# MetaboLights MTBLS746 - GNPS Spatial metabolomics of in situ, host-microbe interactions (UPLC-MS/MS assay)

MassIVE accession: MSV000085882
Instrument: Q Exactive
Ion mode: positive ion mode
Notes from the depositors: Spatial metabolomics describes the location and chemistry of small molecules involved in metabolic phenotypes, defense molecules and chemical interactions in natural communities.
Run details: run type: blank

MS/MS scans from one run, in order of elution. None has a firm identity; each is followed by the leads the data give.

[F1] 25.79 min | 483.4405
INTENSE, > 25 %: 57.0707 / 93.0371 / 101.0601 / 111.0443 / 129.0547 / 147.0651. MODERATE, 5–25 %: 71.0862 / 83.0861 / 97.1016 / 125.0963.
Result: C30H59O4+; most likely C30H58O4 as [M+H]+. No structure assigned. Likely class: Fatty Acyls. (p = 0.97).
Chance of each structure for C30H58O4 [M+H]+: 0.08 6-oxo-6-tetracosoxyhexanoic acid, CCCCCCCCCCCCCCCCCCCCCCCCOC(=O)CCCCC(=O)O; 0.06 didodecyl hexanedioate, CCCCCCCCCCCCOC(=O)CCCCC(=O)OCCCCCCCCCCCC; 0.04 6-O-tridecyl 1-O-undecyl hexanedioate, CCCCCCCCCCCCCOC(=O)CCCCC(=O)OCCCCCCCCCCC; 0.82 none of these
Assigned peaks: 147.0651: C6H11O4+; 129.0547: C6H9O3+; 125.0963: C8H13O+; 111.0443: C6H7O2+; 101.0601: C5H9O2+; 97.1016: C7H13+; 83.0861: C6H11+; 71.0862: C5H11+; 57.0707: C4H9+

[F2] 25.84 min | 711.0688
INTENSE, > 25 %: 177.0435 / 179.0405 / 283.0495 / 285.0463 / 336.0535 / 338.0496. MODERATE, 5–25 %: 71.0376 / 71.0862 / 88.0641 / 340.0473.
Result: Small ions: 71.0862 C5H11+.

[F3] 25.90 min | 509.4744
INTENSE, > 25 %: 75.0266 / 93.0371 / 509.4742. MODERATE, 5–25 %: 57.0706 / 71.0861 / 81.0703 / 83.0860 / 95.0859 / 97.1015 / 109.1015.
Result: Small ions: 109.1015 C8H13+, 97.1015 C7H13+, 95.0859 C7H11+, 83.0860 C6H11+, 81.0703 C6H9+, 71.0861 C5H11+, 57.0706 C4H9+. Formula candidates: C33H65OS+ 0.13.

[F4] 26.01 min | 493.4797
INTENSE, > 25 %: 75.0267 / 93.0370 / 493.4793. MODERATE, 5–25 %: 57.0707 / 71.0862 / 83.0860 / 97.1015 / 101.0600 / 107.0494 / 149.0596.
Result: Small ions: 107.0494 C7H7O+, 101.0600 C5H9O2+, 97.1015 C7H13+, 83.0860 C6H11+, 71.0862 C5H11+, 57.0707 C4H9+.

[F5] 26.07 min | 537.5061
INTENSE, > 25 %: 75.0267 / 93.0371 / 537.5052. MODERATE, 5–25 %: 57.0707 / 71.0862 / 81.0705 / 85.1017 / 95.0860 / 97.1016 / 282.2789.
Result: Small ions: 97.1016 C7H13+, 95.0860 C7H11+, 85.1017 C6H13+, 81.0705 C6H9+, 71.0862 C5H11+, 57.0707 C4H9+. Formula candidates: C35H69OS+ 0.49.

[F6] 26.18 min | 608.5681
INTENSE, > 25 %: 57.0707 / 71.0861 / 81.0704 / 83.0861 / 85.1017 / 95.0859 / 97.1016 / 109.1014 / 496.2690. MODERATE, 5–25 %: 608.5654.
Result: Small ions: 109.1014 C8H13+, 97.1016 C7H13+, 95.0859 C7H11+, 85.1017 C6H13+, 83.0861 C6H11+, 81.0704 C6H9+, 71.0861 C5H11+, 57.0707 C4H9+.

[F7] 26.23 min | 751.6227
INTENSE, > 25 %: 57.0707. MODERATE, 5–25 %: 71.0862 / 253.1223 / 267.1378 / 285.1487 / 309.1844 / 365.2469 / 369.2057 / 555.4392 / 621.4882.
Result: Small ions: 71.0862 C5H11+, 57.0707 C4H9+. Formula candidates: C42H88O8P+ 0.12.

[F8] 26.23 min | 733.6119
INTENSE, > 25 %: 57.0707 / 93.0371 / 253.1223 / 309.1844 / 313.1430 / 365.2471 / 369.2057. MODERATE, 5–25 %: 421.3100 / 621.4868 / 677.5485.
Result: Small ions: 57.0707 C4H9+. Formula candidates: C42H86O7P+ 0.45.

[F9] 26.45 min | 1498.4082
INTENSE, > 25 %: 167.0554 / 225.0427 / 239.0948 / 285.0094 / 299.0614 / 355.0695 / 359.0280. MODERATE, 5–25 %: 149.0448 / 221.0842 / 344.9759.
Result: Likely siloxane background ion. (p = 0.95)

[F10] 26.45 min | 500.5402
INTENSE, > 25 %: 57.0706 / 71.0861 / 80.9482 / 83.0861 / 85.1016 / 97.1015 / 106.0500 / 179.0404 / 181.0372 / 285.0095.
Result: Small ions: 106.0500 C3H8NO3+, 97.1015 C7H13+, 85.1016 C6H13+, 83.0861 C6H11+, 71.0861 C5H11+, 57.0706 C4H9+.

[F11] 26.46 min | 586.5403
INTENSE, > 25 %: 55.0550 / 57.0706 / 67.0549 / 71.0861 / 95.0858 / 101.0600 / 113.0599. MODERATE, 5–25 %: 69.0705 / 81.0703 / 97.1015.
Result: Tentative composition C35H72NO5+.
Assigned peaks: 113.0599: C6H9O2+; 101.0600: C5H9O2+; 97.1015: C7H13+; 95.0858: C7H11+; 81.0703: C6H9+; 71.0861: C5H11+; 69.0705: C5H9+; 67.0549: C5H7+; 57.0706: C4H9+; 55.0550: C4H7+

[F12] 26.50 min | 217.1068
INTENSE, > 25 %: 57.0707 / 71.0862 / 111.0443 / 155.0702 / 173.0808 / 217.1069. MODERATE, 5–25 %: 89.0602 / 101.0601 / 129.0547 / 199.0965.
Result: [M+H]+ of C10H16O5; a weak lead is Lactone G (AA-DEG), O=C1CCCCC(=O)OCCOCCO1 or something close to it. (p = 0.60).
Chance of each structure for C10H16O5 [M+H]+: 0.30 Lactone G (AA-DEG), O=C1CCCCC(=O)OCCOCCO1; 0.70 none of these
Assigned peaks: 217.1069: C10H17O5+ precursor; 199.0965: C10H15O4+; 173.0808: C8H13O4+; 155.0702: C8H11O3+; 129.0547: C6H9O3+; 111.0443: C6H7O2+; 101.0601: C5H9O2+; 89.0602: C4H9O2+; 71.0862: C5H11+; 57.0707: C4H9+

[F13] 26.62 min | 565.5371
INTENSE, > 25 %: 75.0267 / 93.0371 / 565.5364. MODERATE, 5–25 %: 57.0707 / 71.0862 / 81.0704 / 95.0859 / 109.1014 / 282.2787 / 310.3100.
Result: Small ions: 109.1014 C8H13+, 95.0859 C7H11+, 81.0704 C6H9+, 71.0862 C5H11+, 57.0707 C4H9+. Formula candidates: C37H73OS+ 0.20.

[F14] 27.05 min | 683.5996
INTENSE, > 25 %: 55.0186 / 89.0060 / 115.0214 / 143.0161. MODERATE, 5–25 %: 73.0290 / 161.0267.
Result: Small ions: 73.0290 C3H5O2+, 55.0186 C3H3O+.

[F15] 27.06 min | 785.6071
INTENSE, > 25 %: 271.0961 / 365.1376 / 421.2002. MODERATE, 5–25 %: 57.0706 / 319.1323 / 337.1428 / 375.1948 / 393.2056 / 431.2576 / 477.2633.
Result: Small ions: 57.0706 C4H9+.

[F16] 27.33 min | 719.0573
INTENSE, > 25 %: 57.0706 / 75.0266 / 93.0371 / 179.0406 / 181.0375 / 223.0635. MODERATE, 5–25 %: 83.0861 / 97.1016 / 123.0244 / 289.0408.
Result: Small ions: 97.1016 C7H13+, 83.0861 C6H11+, 57.0706 C4H9+.

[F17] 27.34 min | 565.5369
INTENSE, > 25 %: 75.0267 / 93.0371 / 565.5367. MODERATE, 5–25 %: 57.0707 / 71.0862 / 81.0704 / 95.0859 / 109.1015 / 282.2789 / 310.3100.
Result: Small ions: 109.1015 C8H13+, 95.0859 C7H11+, 81.0704 C6H9+, 71.0862 C5H11+, 57.0707 C4H9+. Formula candidates: C37H73OS+ 0.40.

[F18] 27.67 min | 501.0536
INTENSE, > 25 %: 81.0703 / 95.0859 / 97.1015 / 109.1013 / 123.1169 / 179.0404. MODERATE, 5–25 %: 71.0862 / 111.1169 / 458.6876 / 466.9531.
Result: Small ions: 123.1169 C9H15+, 111.1169 C8H15+, 109.1013 C8H13+, 97.1015 C7H13+, 95.0859 C7H11+, 81.0703 C6H9+, 71.0862 C5H11+.

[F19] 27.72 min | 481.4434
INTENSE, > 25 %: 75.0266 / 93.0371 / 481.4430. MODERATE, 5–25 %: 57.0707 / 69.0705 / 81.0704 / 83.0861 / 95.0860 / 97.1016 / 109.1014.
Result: Small ions: 109.1014 C8H13+, 97.1016 C7H13+, 95.0860 C7H11+, 83.0861 C6H11+, 81.0704 C6H9+, 69.0705 C5H9+, 57.0707 C4H9+. Formula candidates: C31H61OS+ 0.47.

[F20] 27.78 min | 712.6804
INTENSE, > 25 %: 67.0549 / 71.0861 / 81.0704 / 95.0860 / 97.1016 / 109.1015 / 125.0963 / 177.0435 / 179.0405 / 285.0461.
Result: Tentative composition C44H90NO5+.
Assigned peaks: 125.0963: C8H13O+; 109.1015: C8H13+; 97.1016: C7H13+; 95.0860: C7H11+; 81.0704: C6H9+; 71.0861: C5H11+; 67.0549: C5H7+

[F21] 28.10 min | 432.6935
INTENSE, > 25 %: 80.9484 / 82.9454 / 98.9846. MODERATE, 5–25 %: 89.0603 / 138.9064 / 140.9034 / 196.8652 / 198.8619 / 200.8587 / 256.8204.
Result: Likely inorganic or metal-containing ion. (p = 0.80)

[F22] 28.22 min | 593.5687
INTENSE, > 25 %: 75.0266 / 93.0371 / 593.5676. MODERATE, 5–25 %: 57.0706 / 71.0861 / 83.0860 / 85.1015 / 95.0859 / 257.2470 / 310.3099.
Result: Small ions: 95.0859 C7H11+, 85.1015 C6H13+, 83.0860 C6H11+, 71.0861 C5H11+, 57.0706 C4H9+. Formula candidates: C39H77OS+ 0.43.

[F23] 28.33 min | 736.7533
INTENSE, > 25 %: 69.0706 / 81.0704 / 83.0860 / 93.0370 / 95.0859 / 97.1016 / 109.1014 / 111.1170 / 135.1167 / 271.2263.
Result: Tentative composition C48H98NO3+. (p = 0.51).
Assigned peaks: 135.1167: C10H15+; 111.1170: C8H15+; 109.1014: C8H13+; 97.1016: C7H13+; 95.0859: C7H11+; 83.0860: C6H11+; 81.0704: C6H9+; 69.0706: C5H9+

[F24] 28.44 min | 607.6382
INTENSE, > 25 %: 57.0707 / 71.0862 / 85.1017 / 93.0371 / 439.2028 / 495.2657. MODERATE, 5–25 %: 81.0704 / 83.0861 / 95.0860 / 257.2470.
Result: Ion formula C41H83O2+; adduct and structure open. This ion alone may not settle the call. (p = 0.93).
Assigned peaks: 95.0860: C7H11+; 85.1017: C6H13+; 83.0861: C6H11+; 81.0704: C6H9+; 71.0862: C5H11+; 57.0707: C4H9+

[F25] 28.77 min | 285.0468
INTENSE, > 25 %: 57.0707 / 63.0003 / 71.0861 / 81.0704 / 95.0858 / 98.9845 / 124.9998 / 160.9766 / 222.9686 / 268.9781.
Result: Small ions: 81.0704 C6H9+, 71.0861 C5H11+, 57.0707 C4H9+.

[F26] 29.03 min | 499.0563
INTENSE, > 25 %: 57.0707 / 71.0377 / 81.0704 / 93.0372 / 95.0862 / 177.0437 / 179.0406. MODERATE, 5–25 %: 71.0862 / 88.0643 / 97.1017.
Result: Small ions: 97.1017 C7H13+, 95.0862 C7H11+, 81.0704 C6H9+, 71.0862 C5H11+, 57.0707 C4H9+.

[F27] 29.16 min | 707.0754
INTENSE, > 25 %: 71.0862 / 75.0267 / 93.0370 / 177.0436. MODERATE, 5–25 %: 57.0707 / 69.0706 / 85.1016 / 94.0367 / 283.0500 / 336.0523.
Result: Small ions: 85.1016 C6H13+, 71.0862 C5H11+, 69.0706 C5H9+, 57.0707 C4H9+.

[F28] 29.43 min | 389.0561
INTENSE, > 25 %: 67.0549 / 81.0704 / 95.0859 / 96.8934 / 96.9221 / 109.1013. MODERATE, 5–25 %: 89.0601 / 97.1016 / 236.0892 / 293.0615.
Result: Small ions: 109.1013 C8H13+, 97.1016 C7H13+, 95.0859 C7H11+, 89.0601 C4H9O2+, 81.0704 C6H9+, 67.0549 C5H7+.

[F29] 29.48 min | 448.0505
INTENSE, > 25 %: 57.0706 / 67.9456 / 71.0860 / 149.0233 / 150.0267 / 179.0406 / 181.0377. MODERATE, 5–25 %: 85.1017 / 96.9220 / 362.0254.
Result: Small ions: 85.1017 C6H13+, 71.0860 C5H11+, 57.0706 C4H9+.

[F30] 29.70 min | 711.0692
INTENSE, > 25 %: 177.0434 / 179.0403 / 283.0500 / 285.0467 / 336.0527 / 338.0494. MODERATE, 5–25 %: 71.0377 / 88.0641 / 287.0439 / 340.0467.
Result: No confident match or formula.
